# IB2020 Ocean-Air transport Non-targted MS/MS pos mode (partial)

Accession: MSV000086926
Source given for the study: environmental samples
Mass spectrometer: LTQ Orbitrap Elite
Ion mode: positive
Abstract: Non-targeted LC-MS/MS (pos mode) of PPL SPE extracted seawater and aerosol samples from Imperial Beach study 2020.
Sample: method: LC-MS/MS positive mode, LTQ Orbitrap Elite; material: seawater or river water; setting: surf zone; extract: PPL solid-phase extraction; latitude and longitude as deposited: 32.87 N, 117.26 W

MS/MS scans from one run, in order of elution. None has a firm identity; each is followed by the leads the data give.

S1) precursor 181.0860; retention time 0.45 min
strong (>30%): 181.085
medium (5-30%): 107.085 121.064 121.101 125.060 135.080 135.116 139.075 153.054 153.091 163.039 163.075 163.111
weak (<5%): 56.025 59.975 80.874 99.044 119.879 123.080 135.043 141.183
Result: C10H13O3+; most likely C10H12O3 as [M+H]+. No structure assigned. Confidence 0.82.
Chance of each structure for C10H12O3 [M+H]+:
  COc1ccc(CCC(=O)O)cc1: 11%
  not listed: 89%
Peak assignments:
  181.085 precursor
  163.075 C10H11O2+ (H2O lost)
  153.091 C9H13O2+ (CO lost)
  153.054 C8H9O3+ (C2H4 lost)
  139.075 C8H11O2+ (C2H2O lost)
  135.080 C9H11O+ (CH2O2 lost)
  135.043 C8H7O2+ (C2H6O lost)
  125.060 C7H9O2+ (C3H4O lost)
  123.080 C8H11O+ (C2H2O2 lost)
  121.064 C8H9O+ (C2H4O2 lost)
  107.085 C8H11+ (C2H2O3 lost)
  99.044 C5H7O2+ (C5H6O lost)

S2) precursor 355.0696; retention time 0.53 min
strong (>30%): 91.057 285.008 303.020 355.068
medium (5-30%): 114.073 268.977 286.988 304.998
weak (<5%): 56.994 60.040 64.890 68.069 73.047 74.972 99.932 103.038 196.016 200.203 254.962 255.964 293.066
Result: Reads as siloxane background ion. A better scan would help confirm this. Confidence 0.93.

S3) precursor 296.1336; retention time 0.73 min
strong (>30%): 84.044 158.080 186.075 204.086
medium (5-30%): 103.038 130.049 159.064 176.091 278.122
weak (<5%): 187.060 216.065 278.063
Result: Tentatively bis(2,3-dihydroxypropyl) (2S)-2-aminopentanedioate, NC(CCC(=O)OCC(O)CO)C(=O)OCC(O)CO (C11H21NO8, [M+H]+). Likely class: Carboxylic acids and derivatives. Confidence 0.63.
Chance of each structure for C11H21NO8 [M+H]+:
  bis(2,3-dihydroxypropyl) (2S)-2-aminopentanedioate, NC(CCC(=O)OCC(O)CO)C(=O)OCC(O)CO: 63%
  not listed: 37%
Peak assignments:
  278.122 C11H20NO7+ (H2O lost)
  204.086 C8H14NO5+ (C3H8O3 lost)
  186.075 C8H12NO4+
  176.091 C7H14NO4+
  159.064 C7H11O4+
  158.080 C7H12NO3+
  130.049 C5H8NO3+
  103.038 C4H7O3+
  84.044 C4H6NO+

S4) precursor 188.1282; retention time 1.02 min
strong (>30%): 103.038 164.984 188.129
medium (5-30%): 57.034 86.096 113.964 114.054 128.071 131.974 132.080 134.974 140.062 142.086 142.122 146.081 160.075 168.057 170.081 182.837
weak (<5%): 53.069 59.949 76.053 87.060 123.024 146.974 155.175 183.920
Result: The ion is C9H18NO3+. Confidence 0.97.
Peak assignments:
  188.129 precursor
  146.081 C6H12NO3+ (C3H6 lost)
  142.122 C8H16NO+ (CH2O2 lost)
  142.086 C7H12NO2+ (C2H6O lost)
  128.071 C6H10NO2+ (C3H8O lost)
  114.054 C5H8NO2+ (C4H10O lost)
  103.038 C4H7O3+ (C5H11N lost)
  86.096 C5H12N+
  57.034 C3H5O+

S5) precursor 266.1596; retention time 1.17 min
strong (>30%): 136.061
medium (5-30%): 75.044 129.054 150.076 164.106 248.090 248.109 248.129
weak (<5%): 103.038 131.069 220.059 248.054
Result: Ion formula probably C11H24NO6+. This ion alone may not settle the call.

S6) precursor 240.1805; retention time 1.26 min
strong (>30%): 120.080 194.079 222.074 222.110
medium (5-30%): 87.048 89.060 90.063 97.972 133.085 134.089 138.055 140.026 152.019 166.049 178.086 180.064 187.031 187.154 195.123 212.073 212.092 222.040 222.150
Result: The ion is C10H26NO5+. A better scan would help confirm this.

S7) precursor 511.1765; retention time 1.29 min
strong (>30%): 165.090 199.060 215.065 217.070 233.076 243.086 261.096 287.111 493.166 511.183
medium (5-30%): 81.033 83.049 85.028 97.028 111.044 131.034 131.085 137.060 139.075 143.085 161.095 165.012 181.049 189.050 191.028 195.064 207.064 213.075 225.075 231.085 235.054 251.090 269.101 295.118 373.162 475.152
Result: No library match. Formula: undetermined. Low-mass fragments fit 165.090 C10H13O2+, 143.085 C11H11+, 131.085 C10H11+, 131.034 C5H7O4+, 111.044 C6H7O2+, 97.028 C5H5O2+, 85.028 C4H5O2+, 83.049 C5H7O+, 81.033 C5H5O+.

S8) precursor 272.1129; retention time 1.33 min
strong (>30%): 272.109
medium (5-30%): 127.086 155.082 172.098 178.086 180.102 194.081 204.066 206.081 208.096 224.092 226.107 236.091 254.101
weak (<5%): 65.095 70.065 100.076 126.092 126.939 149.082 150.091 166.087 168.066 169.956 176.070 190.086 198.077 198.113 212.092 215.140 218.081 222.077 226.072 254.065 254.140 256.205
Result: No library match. Ranked ion formulas (unconfirmed): C12H18NO6+, score 0.94. Top candidate: [M+H]+ of C12H17NO6. If C12H18NO6+: fragment formulas: 254.101 C12H16NO5+, 236.091 C12H14NO4+, 226.107 C11H16NO4+, 224.092 C11H14NO4+, 208.096 C11H14NO3+, 190.086 C11H12NO2+, 180.102 C10H14NO2+, 178.086 C10H12NO2+, 176.070 C10H10NO2+, 168.066 C8H10NO3+, 150.091 C9H12NO+, 126.092 C7H12NO+, 100.076 C5H10NO+, 70.065 C4H8N+. Losses from the precursor: H2O to 254.101, 2 H2O to 236.091, CH2O2 to 226.107, CH2O2 + H2O to 208.096.

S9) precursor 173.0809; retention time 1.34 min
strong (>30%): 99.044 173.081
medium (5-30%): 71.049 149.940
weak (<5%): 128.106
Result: Ion formula probably C8H13O4+. Confidence 0.69.
Peak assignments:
  173.081 precursor
  99.044 C5H7O2+ (C3H6O2 lost)
  71.049 C4H7O+

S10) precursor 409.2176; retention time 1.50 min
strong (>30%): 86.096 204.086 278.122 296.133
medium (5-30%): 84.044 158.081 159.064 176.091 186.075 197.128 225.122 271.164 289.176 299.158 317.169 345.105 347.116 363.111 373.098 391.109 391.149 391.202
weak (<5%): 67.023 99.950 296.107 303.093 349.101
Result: C17H33N2O9+; most likely C17H32N2O9 as [M+H]+. No structure assigned. Likely class: Carboxylic acids and derivatives. Confidence 0.88.
Chance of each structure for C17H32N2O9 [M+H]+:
  CCC(C)C(N)C(=O)NC(CCC(=O)OCC(O)CO)C(=O)OCC(O)CO (in silico): 9%
  CC(C)CC(N)C(=O)NC(CCC(=O)OCC(O)CO)C(=O)OCC(O)CO (in silico): 6%
  not listed: 85%
Peak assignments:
  317.169 C14H25N2O6+ (C3H8O3 lost)
  299.158 C14H23N2O5+
  296.133 C11H22NO8+
  278.122 C11H20NO7+
  271.164 C13H23N2O4+
  204.086 C8H14NO5+
  197.128 C10H17N2O2+
  186.075 C8H12NO4+
  176.091 C7H14NO4+
  159.064 C7H11O4+
  158.081 C7H12NO3+
  86.096 C5H12N+
  84.044 C4H6NO+

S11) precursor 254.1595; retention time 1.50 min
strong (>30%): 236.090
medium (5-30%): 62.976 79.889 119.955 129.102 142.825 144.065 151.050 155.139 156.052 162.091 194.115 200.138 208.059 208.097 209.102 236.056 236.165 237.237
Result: The ion is C10H24NO6+. A better scan would help confirm this.

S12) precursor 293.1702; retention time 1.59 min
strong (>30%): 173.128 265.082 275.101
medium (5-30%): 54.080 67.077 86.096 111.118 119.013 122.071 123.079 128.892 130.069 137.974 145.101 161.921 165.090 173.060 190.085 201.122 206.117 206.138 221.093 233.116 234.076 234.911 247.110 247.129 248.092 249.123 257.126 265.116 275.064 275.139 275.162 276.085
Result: The ion is C12H25N2O6+. A better scan would help confirm this.

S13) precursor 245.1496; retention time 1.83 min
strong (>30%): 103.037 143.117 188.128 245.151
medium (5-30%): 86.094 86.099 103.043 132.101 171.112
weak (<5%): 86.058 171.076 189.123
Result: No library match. Formula: undetermined. Low-mass fragments fit 171.112 C8H15N2O2+, 143.117 C7H15N2O+, 132.101 C6H14NO2+.

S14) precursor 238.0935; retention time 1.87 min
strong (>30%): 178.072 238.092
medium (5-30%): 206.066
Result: Ion formula probably C9H12N5O3+. Confidence 0.67.
Chance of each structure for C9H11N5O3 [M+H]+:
  COC(=O)C(C)Nc1nc2nc[nH]c2c(=O)[nH]1 (in silico): 14%
  not listed: 86%
Peak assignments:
  238.092 precursor
  206.066 C8H8N5O2+ (CH4O lost)
  178.072 C7H8N5O+ (C2H4O2 lost)

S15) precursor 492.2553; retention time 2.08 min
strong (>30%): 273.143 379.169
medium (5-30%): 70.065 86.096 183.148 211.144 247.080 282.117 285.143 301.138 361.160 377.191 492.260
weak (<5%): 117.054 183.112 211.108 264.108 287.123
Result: C21H38N3O10+; most likely C21H37N3O10 as [M+H]+. No structure assigned. Confidence 0.77.
Peak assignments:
  379.169 C15H27N2O9+
  377.191 C16H29N2O8+
  361.160 C15H25N2O8+
  301.138 C13H21N2O6+
  287.123 C12H19N2O6+
  285.143 C13H21N2O5+
  282.117 C10H20NO8+
  273.143 C12H21N2O5+
  264.108 C10H18NO7+
  247.080 C10H15O7+
  211.144 C11H19N2O2+
  183.148 C10H19N2O+
  86.096 C5H12N+
  70.065 C4H8N+

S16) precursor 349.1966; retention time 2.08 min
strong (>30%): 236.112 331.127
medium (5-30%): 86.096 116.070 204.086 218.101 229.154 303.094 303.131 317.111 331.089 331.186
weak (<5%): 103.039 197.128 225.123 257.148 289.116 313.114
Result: Ion formula probably C15H29N2O7+. Confidence 0.54.
Peak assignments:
  331.186 C15H27N2O6+ (H2O lost)
  257.148 C12H21N2O4+ (C3H8O3 lost)
  236.112 C9H18NO6+
  229.154 C11H21N2O3+
  218.101 C9H16NO5+
  204.086 C8H14NO5+
  197.128 C10H17N2O2+
  116.070 C5H10NO2+
  103.039 C4H7O3+
  86.096 C5H12N+
